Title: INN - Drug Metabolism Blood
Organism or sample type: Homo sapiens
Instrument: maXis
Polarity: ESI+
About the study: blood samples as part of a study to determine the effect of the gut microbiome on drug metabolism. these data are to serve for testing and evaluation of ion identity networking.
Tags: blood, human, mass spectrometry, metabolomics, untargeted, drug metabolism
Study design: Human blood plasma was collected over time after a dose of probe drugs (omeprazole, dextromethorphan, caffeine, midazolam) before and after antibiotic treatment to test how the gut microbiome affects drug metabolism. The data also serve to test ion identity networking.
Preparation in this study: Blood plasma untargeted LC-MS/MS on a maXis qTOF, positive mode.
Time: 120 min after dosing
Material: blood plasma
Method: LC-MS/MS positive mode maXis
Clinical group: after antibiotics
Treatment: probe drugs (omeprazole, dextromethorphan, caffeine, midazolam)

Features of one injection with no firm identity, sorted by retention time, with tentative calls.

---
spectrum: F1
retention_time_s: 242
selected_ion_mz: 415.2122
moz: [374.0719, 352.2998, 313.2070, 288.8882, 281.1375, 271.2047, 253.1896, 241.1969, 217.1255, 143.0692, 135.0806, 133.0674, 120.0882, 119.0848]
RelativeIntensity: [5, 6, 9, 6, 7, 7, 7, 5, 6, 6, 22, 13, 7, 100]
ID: C24H31O6+; most likely C24H30O6 as [M+H]+. No structure assigned. Estimated probability 0.77.
Assigned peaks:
- 119.0848 = C9H11+
- 135.0806 = C9H11O+
- 143.0692 = C7H11O3+
- 241.1969 = C18H25+ (loss of C6H6O6)
- 271.2047 = C19H27O+ (loss of C5H4O5)
- 281.1375 = C15H21O5+ (loss of C9H10O)

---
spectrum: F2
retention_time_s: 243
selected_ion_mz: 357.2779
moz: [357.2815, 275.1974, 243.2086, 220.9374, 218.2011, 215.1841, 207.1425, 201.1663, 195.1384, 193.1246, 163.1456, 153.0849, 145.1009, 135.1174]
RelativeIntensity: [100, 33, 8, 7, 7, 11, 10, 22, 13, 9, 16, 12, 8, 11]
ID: Composition C24H37O2+; not identified further. This scan alone may not settle the call.

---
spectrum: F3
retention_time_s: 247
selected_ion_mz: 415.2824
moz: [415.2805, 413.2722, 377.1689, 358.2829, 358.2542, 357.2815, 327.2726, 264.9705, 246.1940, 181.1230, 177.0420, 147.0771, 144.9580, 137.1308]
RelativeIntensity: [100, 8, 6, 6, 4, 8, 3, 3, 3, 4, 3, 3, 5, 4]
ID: Tentative composition C24H40NaO4+.

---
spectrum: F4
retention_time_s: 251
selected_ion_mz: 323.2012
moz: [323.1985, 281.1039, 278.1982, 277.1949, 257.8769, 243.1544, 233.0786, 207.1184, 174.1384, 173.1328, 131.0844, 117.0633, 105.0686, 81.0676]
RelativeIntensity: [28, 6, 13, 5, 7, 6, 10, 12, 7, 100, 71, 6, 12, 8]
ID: Composition C22H27O2+; not identified further. This scan alone may not settle the call. Estimated probability 0.95.
Assigned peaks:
- 105.0686 = C8H9+
- 131.0844 = C10H11+ (loss of C12H16O2)
- 173.1328 = C13H17+ (loss of C9H10O2)
- 207.1184 = C16H15+ (loss of C6H12O2)
- 277.1949 = C21H25+ (loss of CH2O2)
- 323.1985 = C22H27O2+ (precursor)

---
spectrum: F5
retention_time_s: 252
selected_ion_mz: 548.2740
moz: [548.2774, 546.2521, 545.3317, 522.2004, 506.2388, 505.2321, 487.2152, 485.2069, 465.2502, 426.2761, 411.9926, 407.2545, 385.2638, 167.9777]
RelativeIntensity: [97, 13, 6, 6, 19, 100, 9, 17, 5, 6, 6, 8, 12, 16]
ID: Probably LPE 22:6, C27H44NO7P, as [M+Na]+. This ion alone may not settle the call. Estimated probability 0.77.
Assigned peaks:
- 505.2321 = C25H39NaO7P+ (loss of C2H5N)
- 548.2774 = C27H44NNaO7P+ (precursor)

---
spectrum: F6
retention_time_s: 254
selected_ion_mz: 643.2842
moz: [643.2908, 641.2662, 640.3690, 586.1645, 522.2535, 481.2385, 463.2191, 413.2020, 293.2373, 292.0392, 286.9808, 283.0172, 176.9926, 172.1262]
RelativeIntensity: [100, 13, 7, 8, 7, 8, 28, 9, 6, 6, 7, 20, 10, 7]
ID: Mass differences fit C6H12O6 to 463.2191.

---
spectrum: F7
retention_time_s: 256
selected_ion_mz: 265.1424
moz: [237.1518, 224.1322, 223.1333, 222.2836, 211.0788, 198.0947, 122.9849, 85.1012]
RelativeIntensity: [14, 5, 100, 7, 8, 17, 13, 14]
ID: Composition C15H21O4+; not identified further. This scan alone may not settle the call. Estimated probability 0.98.
Assigned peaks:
- 85.1012 = C6H13+ (loss of C9H8O4)
- 223.1333 = C13H19O3+ (loss of C2H2O)

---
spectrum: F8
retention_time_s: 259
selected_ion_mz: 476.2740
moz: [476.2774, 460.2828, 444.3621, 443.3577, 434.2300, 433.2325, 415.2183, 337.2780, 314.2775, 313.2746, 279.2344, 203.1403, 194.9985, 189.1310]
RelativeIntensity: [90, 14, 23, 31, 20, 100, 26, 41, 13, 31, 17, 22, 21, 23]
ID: A weak lead: LPE 16:0, C21H44NO7P, [M+Na]+. Estimated probability 0.51.
Assigned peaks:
- 279.2344 = C18H31O2+ (loss of C3H13NNaO5P)
- 313.2746 = C19H37O3+ (loss of C2H7NNaO4P)
- 415.2183 = C19H37NaO6P+ (loss of C2H7NO)
- 433.2325 = C19H39NaO7P+ (loss of C2H5N)
- 434.2300 = C18H38NNaO7P+ (loss of C3H6)
- 476.2774 = C21H44NNaO7P+ (precursor)

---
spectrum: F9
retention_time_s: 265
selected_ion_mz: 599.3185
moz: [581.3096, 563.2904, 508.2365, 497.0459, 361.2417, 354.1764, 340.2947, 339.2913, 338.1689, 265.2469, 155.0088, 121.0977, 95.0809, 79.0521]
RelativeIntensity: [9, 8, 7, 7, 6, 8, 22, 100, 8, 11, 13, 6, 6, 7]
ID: Probably LPI 18:1, C27H51O12P, as [M+H]+. Estimated probability 0.74.
Assigned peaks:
- 155.0088 = C3H8O5P+
- 339.2913 = C21H39O3+
- 581.3096 = C27H50O11P+ (loss of H2O)

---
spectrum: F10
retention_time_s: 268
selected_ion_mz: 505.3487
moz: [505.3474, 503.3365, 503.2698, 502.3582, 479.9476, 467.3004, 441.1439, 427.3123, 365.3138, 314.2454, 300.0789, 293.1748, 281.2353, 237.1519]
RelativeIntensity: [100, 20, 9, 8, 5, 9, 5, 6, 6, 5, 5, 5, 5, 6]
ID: Tentative composition C28H50NaO6+. This scan alone may not settle the call.

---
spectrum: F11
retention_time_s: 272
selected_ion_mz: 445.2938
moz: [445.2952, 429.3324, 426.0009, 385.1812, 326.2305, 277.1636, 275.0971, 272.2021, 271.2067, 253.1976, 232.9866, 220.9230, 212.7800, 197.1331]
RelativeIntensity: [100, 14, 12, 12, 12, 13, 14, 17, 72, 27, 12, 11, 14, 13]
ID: Composition C27H41O5+; not identified further. This scan alone may not settle the call.

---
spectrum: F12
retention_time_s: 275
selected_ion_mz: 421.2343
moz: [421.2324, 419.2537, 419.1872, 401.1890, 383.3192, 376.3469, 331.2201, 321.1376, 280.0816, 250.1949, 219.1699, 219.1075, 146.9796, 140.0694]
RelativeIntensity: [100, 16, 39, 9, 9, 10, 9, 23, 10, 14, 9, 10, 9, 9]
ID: Tentative composition C18H39NaO7P+. This scan alone may not settle the call.

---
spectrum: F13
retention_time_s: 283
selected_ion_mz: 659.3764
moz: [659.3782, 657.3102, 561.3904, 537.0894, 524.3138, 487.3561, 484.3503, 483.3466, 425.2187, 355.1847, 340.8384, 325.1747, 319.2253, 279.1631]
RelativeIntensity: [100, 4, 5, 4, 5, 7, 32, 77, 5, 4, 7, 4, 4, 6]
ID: Tentative composition C35H56NaO10+. Estimated probability 0.80.
Assigned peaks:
- 325.1747 = C19H26NaO3+
- 355.1847 = C20H28NaO4+
- 659.3782 = C35H56NaO10+ (precursor)

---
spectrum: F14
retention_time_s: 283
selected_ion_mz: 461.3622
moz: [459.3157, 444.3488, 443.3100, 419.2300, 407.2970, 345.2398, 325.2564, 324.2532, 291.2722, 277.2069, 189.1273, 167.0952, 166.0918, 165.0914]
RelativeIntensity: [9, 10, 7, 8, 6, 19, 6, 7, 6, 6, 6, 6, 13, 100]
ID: Tentative composition C29H49O4+. Likely class: Prenol lipids. Estimated probability 0.57.
Assigned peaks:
- 165.0914 = C10H13O2+
- 189.1273 = C13H17O+
- 345.2398 = C22H33O3+ (loss of C7H16O)
Candidates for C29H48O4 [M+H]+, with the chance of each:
- 13'-carboxy-alpha-tocopherol, Cc1c(C)c2c(c(C)c1O)CCC(C)(CCCC(C)CCCC(C)CCCC(C)C(=O)O)O2, p=0.43
- other, p=0.57

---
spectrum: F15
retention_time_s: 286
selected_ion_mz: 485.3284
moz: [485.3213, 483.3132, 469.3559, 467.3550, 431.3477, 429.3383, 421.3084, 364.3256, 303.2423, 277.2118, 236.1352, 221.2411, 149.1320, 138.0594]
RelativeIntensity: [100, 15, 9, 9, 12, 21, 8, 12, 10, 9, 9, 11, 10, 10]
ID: Tentative composition C28H46NaO5+. This ion alone may not settle the call.

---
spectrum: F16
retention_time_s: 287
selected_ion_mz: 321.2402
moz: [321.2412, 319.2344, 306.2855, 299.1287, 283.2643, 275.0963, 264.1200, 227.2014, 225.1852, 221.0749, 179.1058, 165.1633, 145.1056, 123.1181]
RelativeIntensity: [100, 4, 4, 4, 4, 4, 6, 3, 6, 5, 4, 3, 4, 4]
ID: Tentative composition C20H33O3+. This scan alone may not settle the call.

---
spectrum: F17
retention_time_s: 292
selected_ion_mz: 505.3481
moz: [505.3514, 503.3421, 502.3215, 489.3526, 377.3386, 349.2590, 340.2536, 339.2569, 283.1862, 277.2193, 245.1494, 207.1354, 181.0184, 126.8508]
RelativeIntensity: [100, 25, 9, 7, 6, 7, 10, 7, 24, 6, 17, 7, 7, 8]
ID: Tentative composition C28H50NaO6+. This scan alone may not settle the call.

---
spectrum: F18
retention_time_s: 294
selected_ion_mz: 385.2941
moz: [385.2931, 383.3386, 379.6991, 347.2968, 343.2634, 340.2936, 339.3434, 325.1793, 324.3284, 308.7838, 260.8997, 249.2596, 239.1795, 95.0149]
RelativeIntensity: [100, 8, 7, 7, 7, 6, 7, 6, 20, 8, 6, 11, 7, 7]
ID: Tentative composition C22H41O5+. This ion alone may not settle the call.

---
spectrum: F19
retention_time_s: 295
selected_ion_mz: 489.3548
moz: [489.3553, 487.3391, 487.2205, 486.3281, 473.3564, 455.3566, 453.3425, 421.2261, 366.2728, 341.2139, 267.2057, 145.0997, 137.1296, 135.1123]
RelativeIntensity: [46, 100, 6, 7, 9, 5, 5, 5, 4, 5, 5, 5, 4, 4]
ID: Tentative composition C30H49O5+. This scan alone may not settle the call.

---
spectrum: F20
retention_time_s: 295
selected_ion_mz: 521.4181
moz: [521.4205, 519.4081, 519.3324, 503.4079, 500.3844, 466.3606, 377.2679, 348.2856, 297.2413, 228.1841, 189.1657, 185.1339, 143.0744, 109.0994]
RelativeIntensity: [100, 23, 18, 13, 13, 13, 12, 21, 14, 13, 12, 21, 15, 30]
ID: Tentative composition C32H57O5+. This scan alone may not settle the call.

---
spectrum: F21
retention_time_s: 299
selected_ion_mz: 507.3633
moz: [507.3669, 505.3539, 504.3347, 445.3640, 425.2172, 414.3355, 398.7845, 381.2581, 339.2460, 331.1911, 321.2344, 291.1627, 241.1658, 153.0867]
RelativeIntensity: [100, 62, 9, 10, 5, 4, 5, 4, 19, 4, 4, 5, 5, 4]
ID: Tentative composition C28H52NaO6+. This scan alone may not settle the call.

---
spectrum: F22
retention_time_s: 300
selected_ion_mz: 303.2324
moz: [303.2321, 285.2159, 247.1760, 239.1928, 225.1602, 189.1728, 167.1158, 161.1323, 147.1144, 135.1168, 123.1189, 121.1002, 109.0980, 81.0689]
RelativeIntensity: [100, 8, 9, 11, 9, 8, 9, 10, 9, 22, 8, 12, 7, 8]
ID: Tentative composition C20H31O2+.

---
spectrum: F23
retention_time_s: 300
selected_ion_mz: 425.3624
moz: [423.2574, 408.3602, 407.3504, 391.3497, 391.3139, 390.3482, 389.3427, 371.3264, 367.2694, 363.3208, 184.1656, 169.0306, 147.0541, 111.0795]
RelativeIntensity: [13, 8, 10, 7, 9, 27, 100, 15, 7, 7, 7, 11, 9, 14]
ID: Tentative composition C26H49O4+. Estimated probability 0.57.
Assigned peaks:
- 111.0795 = C7H11O+
- 389.3427 = C26H45O2+ (loss of 2 H2O)
- 407.3504 = C26H47O3+ (loss of H2O)

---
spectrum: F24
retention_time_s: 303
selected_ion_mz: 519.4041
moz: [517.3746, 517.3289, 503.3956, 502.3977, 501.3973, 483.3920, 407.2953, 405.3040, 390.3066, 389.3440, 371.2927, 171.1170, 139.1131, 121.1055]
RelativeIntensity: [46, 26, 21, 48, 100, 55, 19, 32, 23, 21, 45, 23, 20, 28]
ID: Tentative composition C32H55O5+. This scan alone may not settle the call. Much of the strong signal is not assigned to this ion.

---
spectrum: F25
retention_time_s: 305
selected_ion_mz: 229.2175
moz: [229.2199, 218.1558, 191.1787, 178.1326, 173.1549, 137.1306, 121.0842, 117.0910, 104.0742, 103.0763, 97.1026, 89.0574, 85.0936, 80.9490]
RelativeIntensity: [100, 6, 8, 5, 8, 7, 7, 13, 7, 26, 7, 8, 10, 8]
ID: Mass differences fit C4H8 to 173.1549. Small ions: 97.1026 C7H13+.

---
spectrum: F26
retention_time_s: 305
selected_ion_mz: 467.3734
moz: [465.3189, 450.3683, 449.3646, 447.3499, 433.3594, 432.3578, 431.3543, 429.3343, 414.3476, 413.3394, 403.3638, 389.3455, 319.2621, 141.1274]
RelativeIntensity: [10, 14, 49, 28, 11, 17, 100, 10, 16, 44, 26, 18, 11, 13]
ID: Tentative composition C28H51O5+. Estimated probability 0.77.
Assigned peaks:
- 141.1274 = C9H17O+
- 319.2621 = C21H35O2+ (loss of C7H16O3)
- 389.3455 = C26H45O2+ (loss of C2H6O3)
- 413.3394 = C28H45O2+ (loss of 3 H2O)
- 431.3543 = C28H47O3+ (loss of 2 H2O)
- 449.3646 = C28H49O4+ (loss of H2O)

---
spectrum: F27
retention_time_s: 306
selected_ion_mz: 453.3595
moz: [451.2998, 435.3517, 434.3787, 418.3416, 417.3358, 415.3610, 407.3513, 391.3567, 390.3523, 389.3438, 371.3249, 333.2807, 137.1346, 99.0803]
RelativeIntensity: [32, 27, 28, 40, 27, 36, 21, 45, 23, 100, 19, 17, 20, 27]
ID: Tentative composition C27H49O5+. Estimated probability 0.79.
Assigned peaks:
- 99.0803 = C6H11O+
- 333.2807 = C22H37O2+ (loss of C5H12O3)
- 389.3438 = C26H45O2+ (loss of CH2O2 + H2O)
- 391.3567 = C26H47O2+ (loss of CH2O3)
- 407.3513 = C26H47O3+ (loss of CH2O2)
- 417.3358 = C27H45O3+ (loss of 2 H2O)
- 435.3517 = C27H47O4+ (loss of H2O)
Candidates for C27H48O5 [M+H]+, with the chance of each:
- CC(C)CCCC(C)C1CCC2C3CC(OO)C4(OO)CC(O)CCC4(C)C3CCC12C, p=0.14
- 5alpha-cholestan-3beta,6alpha,8beta,15alpha,24S-triol, CC(C)C(O)CCC(C)C1CC(O)C2C1(C)CCC1C3(C)CCC(O)CC3C(O)CC12O, p=0.06
- CC(C)CCCC(C)C1CCC2C3C(O)COC4(OO)CC(O)CCC4(C)C3CCC12C, p=0.05
- other, p=0.75

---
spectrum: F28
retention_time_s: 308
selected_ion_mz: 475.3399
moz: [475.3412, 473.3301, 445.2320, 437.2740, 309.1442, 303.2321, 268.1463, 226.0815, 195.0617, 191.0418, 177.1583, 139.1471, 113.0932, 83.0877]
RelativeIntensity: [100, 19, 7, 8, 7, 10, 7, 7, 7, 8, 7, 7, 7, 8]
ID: Tentative composition C29H47O5+. This scan alone may not settle the call.

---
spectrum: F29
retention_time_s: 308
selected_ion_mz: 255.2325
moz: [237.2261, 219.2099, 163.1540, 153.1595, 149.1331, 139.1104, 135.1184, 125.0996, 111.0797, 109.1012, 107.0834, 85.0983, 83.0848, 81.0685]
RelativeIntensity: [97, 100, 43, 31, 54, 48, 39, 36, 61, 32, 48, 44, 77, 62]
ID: Composition C16H31O2+; not identified further. Much of the strong signal is not assigned to this ion.
